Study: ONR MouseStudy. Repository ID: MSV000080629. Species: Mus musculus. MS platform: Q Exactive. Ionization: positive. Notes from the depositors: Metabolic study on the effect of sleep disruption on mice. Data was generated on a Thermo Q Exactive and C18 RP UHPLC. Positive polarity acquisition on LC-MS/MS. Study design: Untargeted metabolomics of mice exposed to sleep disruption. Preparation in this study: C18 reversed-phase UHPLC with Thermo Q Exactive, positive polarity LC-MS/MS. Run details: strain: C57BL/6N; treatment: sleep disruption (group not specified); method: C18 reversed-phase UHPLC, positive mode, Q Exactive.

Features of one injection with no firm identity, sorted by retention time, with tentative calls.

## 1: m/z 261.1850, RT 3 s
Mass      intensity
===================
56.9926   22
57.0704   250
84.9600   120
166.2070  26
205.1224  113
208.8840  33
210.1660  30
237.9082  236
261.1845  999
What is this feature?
Best ion formula, uncertain: C17H25O2+. A better scan would help confirm this.

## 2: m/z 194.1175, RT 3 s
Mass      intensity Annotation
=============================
58.0656   178       C3H8N+
107.0491  20        C7H7O+
135.0440  507       C8H7O2+
136.0473  42
138.0661  62
141.9697  29
170.9730  39
194.1175  999       C11H16NO2+ (precursor)
What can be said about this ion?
C11H16NO2+; most likely C11H15NO2 as [M+H]+. No structure assigned. A better scan would help confirm this. Estimated probability 0.88.
Possible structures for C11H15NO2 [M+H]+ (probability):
- Butyl 4-aminobenzoate, CCCCOC(=O)c1ccc(N)cc1: 23%
- 1,3-Benzodioxolylbutanamine, CCC(N)Cc1ccc2c(c1)OCO2: 3%
- CNC(C)Cc1cccc(C(=O)O)c1 (in silico): 3%
- something else: 71%

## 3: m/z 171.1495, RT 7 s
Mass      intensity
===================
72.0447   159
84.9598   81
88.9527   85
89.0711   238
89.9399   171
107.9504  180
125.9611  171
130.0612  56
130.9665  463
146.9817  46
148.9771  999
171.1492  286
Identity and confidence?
Best ion formula, uncertain: C9H19N2O+. Much of the strong signal is not assigned to this ion.

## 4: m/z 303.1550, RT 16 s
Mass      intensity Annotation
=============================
72.0811   38        C4H10N+
84.0809   34        C5H10N+
122.9245  75
123.0917  91        C7H11N2+
165.9668  27
213.1234  570       C10H17N2O3+
214.1270  73
243.1702  93
274.0259  34
303.1545  999       C13H23N2O6+ (precursor)
Best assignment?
Best ion formula, uncertain: C13H23N2O6+. A better scan would help confirm this. Estimated probability 0.69.

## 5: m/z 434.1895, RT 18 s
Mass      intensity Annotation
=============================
70.0655   95        C4H8N+
72.0811   159       C4H10N+
84.0809   100       C5H10N+
111.0441  40        C6H7O2+
112.1121  42        C7H14N+
127.0866  135       C6H11N2O+
130.0864  52        C6H12NO2+
148.0603  45        C5H10NO4+
169.0972  387       C8H13N2O2+
183.1128  42        C9H15N2O2+
201.0691  218
235.0571  38
257.1968  41        C12H25N4O2+
306.1299  56        C12H24N3O2S2+
323.1569  110       C12H27N4O2S2+
392.1782  48        C15H30N5O3S2+
416.1790  78        C17H30N5O3S2+
434.1895  999       C17H32N5O4S2+ (precursor)
What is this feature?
C17H32N5O4S2+; most likely C17H31N5O4S2 as [M+H]+. No structure assigned. Estimated probability 0.86.

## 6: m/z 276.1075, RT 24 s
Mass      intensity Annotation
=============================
70.0655   54        C4H8N+
84.0445   112       C4H6NO+
86.0965   42        C5H12N+
96.0444   56        C5H6NO+
98.0600   81        C5H8NO+
112.0757  51        C6H10NO+
126.0550  294       C6H8NO2+
138.0550  999       C7H8NO2+
139.0585  86
144.0655  233       C6H10NO3+
168.0656  174       C8H10NO3+
176.0819  75
186.0761  107       C8H12NO4+
232.0716  43
Identity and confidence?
Likely N-Acetylmuramic Acid, CC(=O)NC1C(O)OC(CO)C(O)C1OC(C)C(=O)O (C11H19NO8, [M+H-H2O]+). Estimated probability 0.75.
Possible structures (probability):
- N-Acetylmuramic Acid, CC(=O)NC1C(O)OC(CO)C(O)C1OC(C)C(=O)O as [M+H-H2O]+: 75%
- CC(O)=NC1C2OCC(O2)C(O)C1OC(C)C(=O)O as [M+H]+: 13%
- something else: 12%

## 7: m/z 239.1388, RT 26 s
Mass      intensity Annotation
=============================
58.0656   538       C3H8N+
72.0810   49        C4H10N+
84.0809   65        C5H10N+
102.0914  999       C5H12NO+
103.0946  57
136.0757  47        C8H10NO+
140.0342  58        C6H6NO3+
150.0550  124       C8H8NO2+
162.0582  54
179.0563  59
194.0811  72        C10H12NO3+
224.0904  142
239.1385  264       C12H19N2O3+ (precursor)
Which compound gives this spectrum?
The ion is C12H19N2O3+. A better scan would help confirm this. Estimated probability 0.97.

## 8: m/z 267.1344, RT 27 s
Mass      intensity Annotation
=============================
55.0548   178       C4H7+
70.0655   86        C4H8N+
83.0493   86        C5H7O+
84.0809   118       C5H10N+
87.0442   174       C4H7O2+
101.0598  324       C5H9O2+
120.0808  57        C8H10N+
136.0618  203
149.0712  127       C8H9N2O+
150.0552  149       C8H8NO2+
151.0867  44        C8H11N2O+
152.0569  309
163.0866  76        C9H11N2O+
167.0816  324       C8H11N2O2+
181.0973  93        C9H13N2O2+
197.0558  63        C8H9N2O4+
249.1223  67        C13H17N2O3+
267.1335  999       C13H19N2O4+ (precursor)
Annotation?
Best ion formula, uncertain: C13H19N2O4+. This ion alone may not settle the call. Estimated probability 0.80.

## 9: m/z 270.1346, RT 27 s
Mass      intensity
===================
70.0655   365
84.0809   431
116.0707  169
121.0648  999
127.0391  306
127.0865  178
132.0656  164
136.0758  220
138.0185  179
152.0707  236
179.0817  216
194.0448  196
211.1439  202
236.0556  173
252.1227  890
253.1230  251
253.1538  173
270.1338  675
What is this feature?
By mass alone: 152.0707 C8H10NO2+, 136.0758 C8H10NO+, 132.0656 C5H10NO3+, 127.0391 C6H7O3+, 116.0707 C5H10NO2+, 84.0809 C5H10N+, 70.0655 C4H8N+. Possible markers: 136.0758 (tyrosine immonium), 84.0809 (lysine or pipecolate immonium), 70.0655 (proline immonium). Tentative formulas, best first: C13H20NO5+ (score 0.42, explains 62%). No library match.

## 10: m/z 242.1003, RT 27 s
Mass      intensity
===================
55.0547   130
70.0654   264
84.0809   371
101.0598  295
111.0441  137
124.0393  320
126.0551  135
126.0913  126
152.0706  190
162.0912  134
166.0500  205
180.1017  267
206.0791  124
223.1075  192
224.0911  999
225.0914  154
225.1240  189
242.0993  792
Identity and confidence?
Best ion formula, uncertain: C9H17NNaO5+. A better scan would help confirm this.

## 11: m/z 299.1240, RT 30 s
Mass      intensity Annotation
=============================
70.0655   808       C4H8N+
72.0811   192       C4H10N+
84.0809   999       C5H10N+
87.0442   187       C4H7O2+
88.1121   213       C5H14N+
101.0597  218       C5H9O2+
114.0662  218
116.0706  448       C5H10NO2+
130.0863  366       C6H12NO2+
150.0550  738       C8H8NO2+
152.0567  933
152.0705  182       C8H10NO2+
178.0861  233       C10H12NO2+
222.0763  227       C11H12NO4+
255.1701  749
264.0856  206       C13H14NO5+
282.0972  216       C13H16NO6+
299.1252  275       C13H19N2O6+ (precursor)
Identity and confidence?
The ion is C13H19N2O6+. A better scan would help confirm this. Estimated probability 0.94.

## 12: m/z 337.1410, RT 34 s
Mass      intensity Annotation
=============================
70.0655   425       C4H8N+
72.0812   171       C4H10N+
84.0809   594       C5H10N+
86.0965   130       C5H12N+
101.0597  139       C5H9O2+
110.0714  111
116.0706  228       C5H10NO2+
118.0863  309       C5H12NO2+
120.0808  200       C8H10N+
128.0706  112       C6H10NO2+
130.0862  182       C6H12NO2+
136.0756  103       C8H10NO+
166.0977  237
203.0817  131       C11H11N2O2+
209.1281  100       C11H17N2O2+
276.1337  135
319.1286  384       C16H19N2O5+
337.1397  999       C16H21N2O6+ (precursor)
Identity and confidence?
Best ion formula, uncertain: C16H21N2O6+. Estimated probability 0.73.

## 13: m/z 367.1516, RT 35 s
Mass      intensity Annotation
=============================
70.0655   432       C4H8N+
72.0811   104       C4H10N+
81.0336   77        C5H5O+
84.0447   80        C4H6NO+
84.0809   999       C5H10N+
86.0966   145       C5H12N+
110.0714  148
114.0663  119
116.0706  141       C5H10NO2+
130.0863  544       C6H12NO2+
136.0757  137       C8H10NO+
178.0727  137       C9H10N2O2+•
182.0802  85        C9H12NO3+
209.0913  79        C10H13N2O3+
224.0774  120       C7H14NO7+
224.1395  76
238.1260  291
367.1518  276       C17H23N2O7+ (precursor)
Identity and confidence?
C17H23N2O7+; most likely C17H22N2O7 as [M+H]+. No structure assigned. A better scan would help confirm this. Estimated probability 0.78.

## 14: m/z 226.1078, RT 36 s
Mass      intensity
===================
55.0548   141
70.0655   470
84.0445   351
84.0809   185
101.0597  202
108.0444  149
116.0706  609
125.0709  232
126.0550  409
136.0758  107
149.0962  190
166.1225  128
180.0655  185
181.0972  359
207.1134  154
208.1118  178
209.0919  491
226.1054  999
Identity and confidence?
Losses from the precursor: C2H6O to 180.0655. By mass alone: 149.0962 C10H13O+, 136.0758 C8H10NO+, 116.0706 C5H10NO2+, 84.0809 C5H10N+, 84.0445 C4H6NO+, 70.0655 C4H8N+, 55.0548 C4H7+. Possible markers: 136.0758 (tyrosine immonium), 84.0809 (lysine or pipecolate immonium), 84.0445 (glutamate or glutamine fragment). No formula scored well. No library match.

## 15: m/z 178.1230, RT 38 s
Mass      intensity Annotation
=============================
55.0548   40        C4H7+
58.0656   178       C3H8N+
70.0654   100       C4H8N+
72.0811   48        C4H10N+
84.0809   108       C5H10N+
86.0966   39        C5H12N+
91.0542   127       C7H7+
101.0598  53
114.0914  144       C6H12NO+
119.0492  453       C8H7O+
120.0524  48
128.9507  43
129.1021  28
132.0807  48        C9H10N+
137.0598  60
160.0758  459
161.0797  67
178.1224  999       C11H16NO+ (precursor)
Annotation?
The ion is C11H16NO+. Estimated probability 0.99.
Possible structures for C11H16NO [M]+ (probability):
- (2-formylphenyl)methyl-trimethylazanium, C[N+](C)(C)Cc1ccccc1C=O: 40%
- trimethyl(phenacyl)azanium, C[N+](C)(C)CC(=O)c1ccccc1: 23%
- something else: 37%

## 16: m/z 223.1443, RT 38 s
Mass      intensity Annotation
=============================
55.0547   216       C4H7+
80.0497   52        C5H6N+
83.0493   104       C5H7O+
84.0809   49        C5H10N+
87.0441   193       C4H7O2+
90.0550   94        C3H8NO2+
101.0597  490       C5H9O2+
107.0491  59        C7H7O+
108.0444  534       C6H6NO+
120.0808  358       C8H10N+
123.0916  602       C7H11N2+
124.0952  49
137.1073  170       C8H13N2+
160.0392  54
178.0499  213
178.0854  50        C10H12NO2+
206.0448  126
223.1441  999       C12H19N2O2+ (precursor)
Which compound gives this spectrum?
Best ion formula, uncertain: C12H19N2O2+. Estimated probability 0.74.

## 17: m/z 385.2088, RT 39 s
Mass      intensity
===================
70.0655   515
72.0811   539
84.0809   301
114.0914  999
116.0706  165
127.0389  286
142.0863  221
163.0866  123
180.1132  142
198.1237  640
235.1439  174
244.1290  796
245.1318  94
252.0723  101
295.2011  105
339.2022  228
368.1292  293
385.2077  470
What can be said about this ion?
Losses from the precursor: CH2O2 to 339.2022. By mass alone: 142.0863 C7H12NO2+, 116.0706 C5H10NO2+, 84.0809 C5H10N+, 72.0811 C4H10N+, 70.0655 C4H8N+. Possible markers: 84.0809 (lysine or pipecolate immonium), 70.0655 (proline immonium). Tentative formulas, best first: C17H29N4O6+ (score 0.36, explains 88%). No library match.

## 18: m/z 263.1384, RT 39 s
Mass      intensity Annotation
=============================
55.0548   75        C4H7+
70.0655   52        C4H8N+
72.0810   20        C4H10N+
83.0493   41        C5H7O+
84.0809   67        C5H10N+
86.0965   32        C5H12N+
101.0597  112       C5H9O2+
126.0663  29
139.0741  24
145.0760  37        C9H9N2+
149.0597  23        C9H9O2+
163.0866  270       C9H11N2O+
164.0901  24
164.1046  20
182.1288  505
204.0892  30
246.1167  22
263.1385  999       C14H19N2O3+ (precursor)
Annotation?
C14H19N2O3+; most likely C14H18N2O3 as [M+H]+. No structure assigned. A better scan would help confirm this. Estimated probability 0.72.

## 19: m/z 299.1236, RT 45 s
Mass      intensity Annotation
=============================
70.0655   108       C4H8N+
84.0809   125       C5H10N+
87.0442   173       C4H7O2+
178.0863  313       C10H12NO2+
192.0291  398
194.0811  529       C10H12NO3+
204.0658  117       C11H10NO3+
221.0922  406       C11H13N2O3+
222.0763  999       C11H12NO4+
223.0797  138
232.0606  128       C12H10NO4+
236.0918  260       C12H14NO4+
239.1028  329       C11H15N2O4+
244.0603  132
246.0760  422       C13H12NO4+
262.0707  352
264.0864  838       C13H14NO5+
265.0899  146
Which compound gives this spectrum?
Best ion formula, uncertain: C13H19N2O6+. A better scan would help confirm this. Estimated probability 0.86.

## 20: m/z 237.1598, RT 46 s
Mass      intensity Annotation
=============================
55.0548   262       C4H7+
70.0654   72        C4H8N+
83.0493   145       C5H7O+
84.0809   110       C5H10N+
86.0964   64        C5H12N+
101.0598  575       C5H9O2+
116.0706  60        C5H10NO2+
118.0863  73        C5H12NO2+
121.0648  556       C8H9O+
123.0551  62        C6H7N2O+
123.0916  81        C7H11N2+
132.0476  84
137.1073  695       C8H13N2+
138.0549  67        C7H8NO2+
138.1108  74
192.0633  308
220.1461  101
237.1596  999       C13H21N2O2+ (precursor)
What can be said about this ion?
Best ion formula, uncertain: C13H21N2O2+. Estimated probability 0.75.

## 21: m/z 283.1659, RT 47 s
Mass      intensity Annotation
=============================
55.0548   121       C4H7+
70.0656   119       C4H8N+
83.0606   110       C4H7N2+
84.0809   259       C5H10N+
101.0598  209       C5H9O2+
105.0699  366       C8H9+
110.0713  206
130.0864  243       C6H12NO2+
134.0964  246       C9H12N+
183.1129  174       C9H15N2O2+
203.0815  276       C11H11N2O2+
221.0923  114       C11H13N2O3+
242.0337  114
248.1279  177       C14H18NO3+
249.0869  699
266.1385  999       C14H20NO4+
267.0973  228
283.1650  955       C14H23N2O4+ (precursor)
Identity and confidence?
Best ion formula, uncertain: C14H23N2O4+. A better scan would help confirm this. Estimated probability 0.82.

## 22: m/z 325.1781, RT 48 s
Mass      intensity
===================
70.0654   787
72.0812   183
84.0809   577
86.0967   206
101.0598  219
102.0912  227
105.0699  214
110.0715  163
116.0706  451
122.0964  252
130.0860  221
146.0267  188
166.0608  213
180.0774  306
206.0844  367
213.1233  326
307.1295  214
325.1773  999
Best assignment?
By mass alone: 122.0964 C8H12N+, 116.0706 C5H10NO2+, 105.0699 C8H9+, 101.0598 C5H9O2+, 86.0967 C5H12N+, 84.0809 C5H10N+, 72.0812 C4H10N+, 70.0654 C4H8N+. Possible markers: 86.0967 (leucine or isoleucine immonium), 84.0809 (lysine or pipecolate immonium), 70.0654 (proline immonium). No formula scored well. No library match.

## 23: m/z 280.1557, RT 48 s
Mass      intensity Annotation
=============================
55.0548   165       C4H7+
70.0655   169       C4H8N+
72.0810   106       C4H10N+
83.0493   84        C5H7O+
84.0809   170       C5H10N+
86.0966   279       C5H12N+
87.0442   91        C4H7O2+
101.0598  358       C5H9O2+
120.0810  147       C8H10N+
136.0871  113
162.0913  195       C10H12NO+
180.1019  396       C10H14NO2+
181.0955  128
195.1130  89
258.0057  103
261.1237  91
263.1392  82
280.1551  999       C15H22NO4+ (precursor)
What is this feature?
Best ion formula, uncertain: C15H22NO4+. Estimated probability 0.79.

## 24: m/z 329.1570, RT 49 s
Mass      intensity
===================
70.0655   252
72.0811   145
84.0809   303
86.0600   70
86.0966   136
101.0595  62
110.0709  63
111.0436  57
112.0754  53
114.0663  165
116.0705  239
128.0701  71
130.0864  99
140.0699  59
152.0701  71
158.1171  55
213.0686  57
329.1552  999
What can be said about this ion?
By mass alone: 130.0864 C6H12NO2+, 116.0705 C5H10NO2+, 110.0709 C5H8N3+, 86.0966 C5H12N+, 86.0600 C4H8NO+, 84.0809 C5H10N+, 72.0811 C4H10N+, 70.0655 C4H8N+. Possible markers: 110.0709 (histidine immonium), 86.0966 (leucine or isoleucine immonium), 84.0809 (lysine or pipecolate immonium). Tentative formulas, best first: C12H21N6O5+ (score 0.20, explains 96%). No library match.

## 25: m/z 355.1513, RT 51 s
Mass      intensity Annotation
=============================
70.0654   144       C4H8N+
84.0809   145       C5H10N+
116.0708  126       C5H10NO2+
122.0601  178       C7H8NO+
125.0710  76        C6H9N2O+
150.0550  261       C8H8NO2+
152.0706  999       C8H10NO2+
153.0742  89
164.0706  107       C9H10NO2+
168.0657  69        C8H10NO3+
170.0812  652       C8H12NO3+
182.0806  86        C9H12NO3+
225.1230  126       C11H17N2O3+
302.1010  126       C16H16NO5+
319.1288  110       C16H19N2O5+
320.1107  59
337.1400  70        C16H21N2O6+
355.1467  67        C16H23N2O7+ (precursor)
Which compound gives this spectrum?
C16H23N2O7+; most likely C16H22N2O7 as [M+H]+. No structure assigned. Estimated probability 0.81.
